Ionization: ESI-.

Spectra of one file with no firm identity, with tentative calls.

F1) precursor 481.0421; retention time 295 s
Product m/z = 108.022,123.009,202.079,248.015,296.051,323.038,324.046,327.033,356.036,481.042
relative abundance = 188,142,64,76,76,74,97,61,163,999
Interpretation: Tentatively O=S(=O)(c1ccc(O)cc1)c1ccc(Oc2ccc(S(=O)(=O)c3ccc(O)cc3)cc2)cc1 (C24H18O7S2, [M-H]-). Likely class: Benzene and substituted derivatives.
Ranked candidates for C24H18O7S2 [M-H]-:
- O=S(=O)(c1ccc(O)cc1)c1ccc(Oc2ccc(S(=O)(=O)c3ccc(O)cc3)cc2)cc1: 0.54
- O=S(=O)(c1ccc(Oc2ccc(S(=O)(=O)c3ccccc3O)cc2)cc1)c1ccccc1O: 0.04
- none of these: 0.42

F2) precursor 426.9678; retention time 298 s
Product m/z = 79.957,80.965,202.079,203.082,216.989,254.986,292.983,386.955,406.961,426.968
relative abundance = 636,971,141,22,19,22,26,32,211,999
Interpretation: Reads as inorganic or metal-containing ion.

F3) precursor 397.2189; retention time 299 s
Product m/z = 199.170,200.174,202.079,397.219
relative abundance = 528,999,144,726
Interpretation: Composition C17H35NO7P-; not identified further. The selected precursor is its M+1 isotope peak.

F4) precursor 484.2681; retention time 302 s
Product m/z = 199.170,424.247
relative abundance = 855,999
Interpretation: Mass differences fit C2H4O2 to 424.247. Likely the lipid LPC 12:0 (C20H42NO7P, [M+HCOO]-).

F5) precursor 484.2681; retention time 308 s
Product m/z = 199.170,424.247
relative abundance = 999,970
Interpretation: Mass differences fit C2H4O2 to 424.247. Likely the lipid LPC 12:0 (C20H42NO7P, [M+HCOO]-).

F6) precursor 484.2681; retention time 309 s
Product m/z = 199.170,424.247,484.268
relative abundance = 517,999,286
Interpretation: Mass differences fit C2H4O2 to 424.247. Likely the lipid LPC 12:0 (C20H42NO7P, [M+HCOO]-).

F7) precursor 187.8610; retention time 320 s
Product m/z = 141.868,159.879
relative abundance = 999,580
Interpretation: Reads as inorganic or metal-containing ion.

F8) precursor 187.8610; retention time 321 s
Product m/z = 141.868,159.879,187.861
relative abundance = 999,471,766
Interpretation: Reads as inorganic or metal-containing ion.

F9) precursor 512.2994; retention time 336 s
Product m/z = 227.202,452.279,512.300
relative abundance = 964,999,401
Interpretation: Mass differences fit C2H4O2 to 452.279. A weak lead: LPC 14:0, C22H46NO7P, [M+HCOO]-.

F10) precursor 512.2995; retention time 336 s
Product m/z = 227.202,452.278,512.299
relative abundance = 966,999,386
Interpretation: Mass differences fit C2H4O2 to 452.278. A weak lead: LPC 14:0, C22H46NO7P, [M+HCOO]-.

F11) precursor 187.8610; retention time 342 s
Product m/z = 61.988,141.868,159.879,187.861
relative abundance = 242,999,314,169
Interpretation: Reads as inorganic or metal-containing ion. A better scan would help confirm this.

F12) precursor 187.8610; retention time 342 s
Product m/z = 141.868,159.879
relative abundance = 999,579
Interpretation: Reads as inorganic or metal-containing ion.

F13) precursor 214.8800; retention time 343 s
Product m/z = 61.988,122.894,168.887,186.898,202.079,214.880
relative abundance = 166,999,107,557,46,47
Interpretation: Reads as inorganic or metal-containing ion.

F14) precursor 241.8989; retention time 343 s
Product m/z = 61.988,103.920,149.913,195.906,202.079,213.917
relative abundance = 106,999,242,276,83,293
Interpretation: Reads as inorganic or metal-containing ion.

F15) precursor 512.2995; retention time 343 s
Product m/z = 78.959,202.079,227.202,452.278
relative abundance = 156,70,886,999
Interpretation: Mass differences fit C2H4O2 to 452.278. A weak lead: LPC 14:0, C22H46NO7P, [M+HCOO]-.

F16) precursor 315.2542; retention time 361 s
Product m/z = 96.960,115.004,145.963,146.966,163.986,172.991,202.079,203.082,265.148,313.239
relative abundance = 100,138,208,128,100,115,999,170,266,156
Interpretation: Composition C18H35O4-; not identified further. A better scan would help confirm this. Some main peaks are unassigned, so the spectrum may be mixed.

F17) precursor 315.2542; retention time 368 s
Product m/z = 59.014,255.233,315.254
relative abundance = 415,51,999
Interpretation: Mass differences fit C2H4O2 to 255.233. Composition C18H35O4-; not identified further.

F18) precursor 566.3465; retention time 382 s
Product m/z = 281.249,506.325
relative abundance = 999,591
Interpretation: Mass differences fit C2H4O2 to 506.325. A weak lead: LPC 18:1, C26H52NO7P, [M+HCOO]-.

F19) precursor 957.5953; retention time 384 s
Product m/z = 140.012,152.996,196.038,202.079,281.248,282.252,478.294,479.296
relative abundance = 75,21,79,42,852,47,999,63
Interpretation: Ion formula probably C46H91N2O14P2-. Likely class: Glycerophospholipids.

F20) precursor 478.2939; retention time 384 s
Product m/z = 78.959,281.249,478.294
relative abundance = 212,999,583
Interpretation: Composition C23H45NO7P-; not identified further. Likely class: Glycerophospholipids. May be an in-source fragment.

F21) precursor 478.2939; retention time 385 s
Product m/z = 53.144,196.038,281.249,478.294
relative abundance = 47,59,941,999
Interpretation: Composition C23H45NO7P-; not identified further. Likely class: Glycerophospholipids. May be an in-source fragment.

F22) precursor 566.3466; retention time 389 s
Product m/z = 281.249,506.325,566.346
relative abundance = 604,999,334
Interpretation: Mass differences fit C2H4O2 to 506.325. A weak lead: LPC 18:1, C26H52NO7P, [M+HCOO]-.

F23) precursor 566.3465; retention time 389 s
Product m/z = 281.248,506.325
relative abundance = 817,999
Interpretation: Mass differences fit C2H4O2 to 506.325. Ion C27H53NO9P-, likely [M+HCOO]- of C26H52NO7P; structure open. Likely class: Glycerophospholipids.

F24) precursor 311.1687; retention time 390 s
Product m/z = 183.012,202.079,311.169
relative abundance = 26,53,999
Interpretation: Ion C17H27O3S-, likely [M-H]- of C17H28O3S; structure open.

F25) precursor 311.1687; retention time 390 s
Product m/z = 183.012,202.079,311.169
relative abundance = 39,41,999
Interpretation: Ion C17H27O3S-, likely [M-H]- of C17H28O3S; structure open.

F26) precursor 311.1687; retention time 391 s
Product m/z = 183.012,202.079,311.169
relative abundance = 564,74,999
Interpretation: Ion C17H27O3S-, likely [M-H]- of C17H28O3S; structure open. Likely class: Benzene and substituted derivatives. A better scan would help confirm this.
Ranked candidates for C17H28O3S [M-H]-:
- 4-undecan-2-ylbenzenesulfonic acid, CCCCCCCCCC(C)c1ccc(S(=O)(=O)O)cc1: 0.17
- none of these: 0.83

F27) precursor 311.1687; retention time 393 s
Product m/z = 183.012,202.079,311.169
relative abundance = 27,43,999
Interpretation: Ion C17H27O3S-, likely [M-H]- of C17H28O3S; structure open.

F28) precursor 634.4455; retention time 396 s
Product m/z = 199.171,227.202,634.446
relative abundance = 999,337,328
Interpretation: Ion C33H65NO8P-, likely [M-H]- of C33H66NO8P; structure open. Likely class: Glycerophospholipids.
Ranked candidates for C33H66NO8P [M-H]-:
- CCCCCCCCCCCCCC(=O)OC(COC(=O)CCCCCCCCCCC)COP(=O)(O)OCCN(C)C (in silico): 0.06
- CCCCCCCCCCCCCC(=O)OCC(COP(=O)(O)OCCN(C)C)OC(=O)CCCCCCCCCCC (in silico): 0.04
- none of these: 0.90

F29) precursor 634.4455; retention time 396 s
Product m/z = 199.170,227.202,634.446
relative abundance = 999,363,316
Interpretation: Ion C33H65NO8P-, likely [M-H]- of C33H66NO8P; structure open. Likely class: Glycerophospholipids.
Ranked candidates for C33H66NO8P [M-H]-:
- CCCCCCCCCCCCCC(=O)OC(COC(=O)CCCCCCCCCCC)COP(=O)(O)OCCN(C)C (in silico): 0.06
- CCCCCCCCCCCCCC(=O)OCC(COP(=O)(O)OCCN(C)C)OC(=O)CCCCCCCCCCC (in silico): 0.04
- none of these: 0.90

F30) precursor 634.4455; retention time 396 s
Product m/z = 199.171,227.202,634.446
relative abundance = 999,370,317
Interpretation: Ion C33H65NO8P-, likely [M-H]- of C33H66NO8P; structure open. Likely class: Glycerophospholipids.
Ranked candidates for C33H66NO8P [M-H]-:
- CCCCCCCCCCCCCC(=O)OC(COC(=O)CCCCCCCCCCC)COP(=O)(O)OCCN(C)C (in silico): 0.06
- CCCCCCCCCCCCCC(=O)OCC(COP(=O)(O)OCCN(C)C)OC(=O)CCCCCCCCCCC (in silico): 0.04
- none of these: 0.90

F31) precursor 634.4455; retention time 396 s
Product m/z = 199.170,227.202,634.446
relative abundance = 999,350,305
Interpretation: Ion C33H65NO8P-, likely [M-H]- of C33H66NO8P; structure open. Likely class: Glycerophospholipids.
Ranked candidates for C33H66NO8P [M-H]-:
- CCCCCCCCCCCCCC(=O)OC(COC(=O)CCCCCCCCCCC)COP(=O)(O)OCCN(C)C (in silico): 0.06
- CCCCCCCCCCCCCC(=O)OCC(COP(=O)(O)OCCN(C)C)OC(=O)CCCCCCCCCCC (in silico): 0.04
- none of these: 0.90

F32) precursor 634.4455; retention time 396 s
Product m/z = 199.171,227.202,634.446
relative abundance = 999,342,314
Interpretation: Ion C33H65NO8P-, likely [M-H]- of C33H66NO8P; structure open. Likely class: Glycerophospholipids.
Ranked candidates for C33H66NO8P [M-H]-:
- CCCCCCCCCCCCCC(=O)OC(COC(=O)CCCCCCCCCCC)COP(=O)(O)OCCN(C)C (in silico): 0.06
- CCCCCCCCCCCCCC(=O)OCC(COP(=O)(O)OCCN(C)C)OC(=O)CCCCCCCCCCC (in silico): 0.04
- none of these: 0.90

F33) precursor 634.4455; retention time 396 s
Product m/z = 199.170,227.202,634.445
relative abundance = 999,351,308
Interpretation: Ion C33H65NO8P-, likely [M-H]- of C33H66NO8P; structure open. Likely class: Glycerophospholipids.
Ranked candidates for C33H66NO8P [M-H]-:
- CCCCCCCCCCCCCC(=O)OC(COC(=O)CCCCCCCCCCC)COP(=O)(O)OCCN(C)C (in silico): 0.06
- CCCCCCCCCCCCCC(=O)OCC(COP(=O)(O)OCCN(C)C)OC(=O)CCCCCCCCCCC (in silico): 0.04
- none of these: 0.90

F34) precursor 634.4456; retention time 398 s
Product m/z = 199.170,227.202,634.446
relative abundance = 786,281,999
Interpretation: Ion C33H65NO8P-, likely [M-H]- of C33H66NO8P; structure open. Likely class: Glycerophospholipids.
Ranked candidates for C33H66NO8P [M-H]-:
- CCCCCCCCCCCCCC(=O)OC(COC(=O)CCCCCCCCCCC)COP(=O)(O)OCCN(C)C (in silico): 0.06
- CCCCCCCCCCCCCC(=O)OCC(COP(=O)(O)OCCN(C)C)OC(=O)CCCCCCCCCCC (in silico): 0.04
- none of these: 0.90
